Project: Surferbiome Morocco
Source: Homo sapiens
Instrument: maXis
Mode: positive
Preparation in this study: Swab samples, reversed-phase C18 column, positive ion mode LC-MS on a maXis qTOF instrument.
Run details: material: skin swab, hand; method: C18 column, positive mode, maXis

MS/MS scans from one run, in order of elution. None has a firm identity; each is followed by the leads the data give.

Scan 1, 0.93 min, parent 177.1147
> 40 % at m/z 141.0932 [C8H13O2+ (loss of 2 H2O)], 97.0674.
10–40 % at m/z 143.1106, 159.1070, 142.0972.
≤ 10 % at m/z 143.0788, 177.1147 [precursor], 136.0926, 156.0500, 99.0839, 104.0213, 127.0757 [C7H11O2+ (loss of CH6O2)], 160.1068, 74.8825, 159.0540, 167.0720, 124.0830, 145.1310, 123.0836, 128.9740, 132.0670, 141.0555.
-> C8H17O4+; most likely C8H16O4 as [M+H]+. No structure assigned. This scan alone may not settle the call. Confidence 0.77.

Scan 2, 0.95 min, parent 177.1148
> 40 % at m/z 141.0939 [C8H13O2+ (loss of 2 H2O)].
10–40 % at m/z 159.1026 [C8H15O3+ (loss of H2O)], 97.0676, 143.1093, 99.0823 [C6H11O+ (loss of C2H6O3)], 95.0866 [C7H11+ (loss of CH6O4)], 123.0858.
≤ 10 % at m/z 142.0949, 136.0786, 91.0557 [C7H7+ (loss of CH10O4)], 147.0313, 98.0697, 112.0887, 119.0501, 96.9623, 143.1311, 160.1087, 161.1466, 124.0864, 137.0241, 125.1003, 111.0473.
-> C8H17O4+; most likely C8H16O4 as [M+H]+. No structure assigned. This scan alone may not settle the call. Confidence 0.84.

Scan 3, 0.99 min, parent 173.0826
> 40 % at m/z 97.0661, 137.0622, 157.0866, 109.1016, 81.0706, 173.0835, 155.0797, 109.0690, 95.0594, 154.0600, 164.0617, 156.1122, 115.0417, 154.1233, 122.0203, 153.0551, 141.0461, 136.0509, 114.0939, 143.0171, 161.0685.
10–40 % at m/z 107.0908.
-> Ion formula probably C8H13O4+. Some main peaks are unassigned, so the spectrum may be mixed.

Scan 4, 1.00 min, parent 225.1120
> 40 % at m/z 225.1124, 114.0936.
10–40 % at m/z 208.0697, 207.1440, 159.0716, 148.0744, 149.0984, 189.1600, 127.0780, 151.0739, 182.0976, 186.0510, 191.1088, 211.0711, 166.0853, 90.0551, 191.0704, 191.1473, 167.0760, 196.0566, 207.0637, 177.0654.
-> By mass alone: 127.0780 C7H11O2+, 114.0936 C6H12NO+, 90.0551 C3H8NO2+.

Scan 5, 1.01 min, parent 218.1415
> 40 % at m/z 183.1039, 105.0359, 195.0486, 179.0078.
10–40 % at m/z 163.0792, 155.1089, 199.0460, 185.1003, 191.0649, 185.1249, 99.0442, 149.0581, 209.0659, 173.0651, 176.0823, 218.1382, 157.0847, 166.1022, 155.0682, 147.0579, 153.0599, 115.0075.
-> Ion formula probably C10H20NO4+. Some main peaks are unassigned, so the spectrum may be mixed.

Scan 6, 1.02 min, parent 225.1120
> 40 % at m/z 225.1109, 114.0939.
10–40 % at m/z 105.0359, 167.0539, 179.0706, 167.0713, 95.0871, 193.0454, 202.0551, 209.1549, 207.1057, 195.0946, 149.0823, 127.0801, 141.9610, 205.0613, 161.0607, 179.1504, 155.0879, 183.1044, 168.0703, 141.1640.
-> Mass differences fit C2H6O to 179.0706. By mass alone: 114.0939 C6H12NO+, 95.0871 C7H11+.

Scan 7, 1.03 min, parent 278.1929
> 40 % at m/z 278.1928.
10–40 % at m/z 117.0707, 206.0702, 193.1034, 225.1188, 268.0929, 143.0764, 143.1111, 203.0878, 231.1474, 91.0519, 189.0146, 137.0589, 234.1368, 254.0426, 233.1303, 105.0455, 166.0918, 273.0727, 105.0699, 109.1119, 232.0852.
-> Ion formula probably C20H24N+. This scan alone may not settle the call. Some main peaks are unassigned, so the spectrum may be mixed.

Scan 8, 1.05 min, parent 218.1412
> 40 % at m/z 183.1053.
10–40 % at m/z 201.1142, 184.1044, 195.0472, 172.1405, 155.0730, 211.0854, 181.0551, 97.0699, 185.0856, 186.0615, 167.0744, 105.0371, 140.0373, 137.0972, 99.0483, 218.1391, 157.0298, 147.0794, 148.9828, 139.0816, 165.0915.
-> Ion formula probably C10H20NO4+.

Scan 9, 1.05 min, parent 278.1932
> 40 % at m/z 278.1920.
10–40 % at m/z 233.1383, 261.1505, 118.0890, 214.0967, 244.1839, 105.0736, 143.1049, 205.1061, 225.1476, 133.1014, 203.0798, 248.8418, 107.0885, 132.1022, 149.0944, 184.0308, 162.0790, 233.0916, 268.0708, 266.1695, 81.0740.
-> Ion formula probably C20H24N+. This scan alone may not settle the call. Some main peaks are unassigned, so the spectrum may be mixed.

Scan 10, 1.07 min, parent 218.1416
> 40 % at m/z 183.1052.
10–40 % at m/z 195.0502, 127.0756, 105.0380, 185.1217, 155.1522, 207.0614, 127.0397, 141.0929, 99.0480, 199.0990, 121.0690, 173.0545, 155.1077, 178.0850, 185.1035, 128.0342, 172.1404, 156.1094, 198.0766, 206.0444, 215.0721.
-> Ion formula probably C10H20NO4+. Some main peaks are unassigned, so the spectrum may be mixed.

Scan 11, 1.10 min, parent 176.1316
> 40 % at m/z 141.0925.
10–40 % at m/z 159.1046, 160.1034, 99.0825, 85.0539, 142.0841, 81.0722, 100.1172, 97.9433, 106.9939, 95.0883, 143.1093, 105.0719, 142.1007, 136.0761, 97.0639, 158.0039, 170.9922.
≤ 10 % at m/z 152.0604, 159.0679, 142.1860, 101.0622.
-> Mass differences fit NH3 to 159.1046. By mass alone: 143.1093 C8H15O2+.

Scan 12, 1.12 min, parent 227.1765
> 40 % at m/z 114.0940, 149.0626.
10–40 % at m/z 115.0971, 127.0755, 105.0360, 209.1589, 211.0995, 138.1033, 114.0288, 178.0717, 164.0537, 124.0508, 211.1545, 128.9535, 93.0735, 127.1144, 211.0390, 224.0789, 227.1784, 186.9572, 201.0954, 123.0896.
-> Composition C12H23N2O2+; not identified further. This scan alone may not settle the call. Some main peaks are unassigned, so the spectrum may be mixed.

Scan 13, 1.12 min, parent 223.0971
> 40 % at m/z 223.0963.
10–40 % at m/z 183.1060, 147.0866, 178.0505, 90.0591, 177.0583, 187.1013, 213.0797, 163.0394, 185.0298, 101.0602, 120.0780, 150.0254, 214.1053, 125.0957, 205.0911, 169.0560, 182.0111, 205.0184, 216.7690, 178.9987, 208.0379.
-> Ion formula probably C12H15O4+. This scan alone may not settle the call. Some main peaks are unassigned, so the spectrum may be mixed.

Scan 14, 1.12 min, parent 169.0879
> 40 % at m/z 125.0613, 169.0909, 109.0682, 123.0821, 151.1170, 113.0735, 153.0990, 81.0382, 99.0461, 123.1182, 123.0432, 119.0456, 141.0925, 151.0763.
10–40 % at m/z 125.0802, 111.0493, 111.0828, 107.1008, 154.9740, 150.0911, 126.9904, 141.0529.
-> Mass differences fit H2O to 151.0763, CO to 141.0925, CH2O2 to 123.0821. By mass alone: 113.0735 C5H9N2O+, 111.0828 C7H11O+.

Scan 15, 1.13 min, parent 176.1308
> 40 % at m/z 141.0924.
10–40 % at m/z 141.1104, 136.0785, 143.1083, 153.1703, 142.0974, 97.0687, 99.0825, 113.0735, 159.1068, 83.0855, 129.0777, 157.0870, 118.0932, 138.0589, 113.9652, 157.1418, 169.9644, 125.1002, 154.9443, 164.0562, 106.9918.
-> Ion formula probably C8H18NO3+. Some main peaks are unassigned, so the spectrum may be mixed.
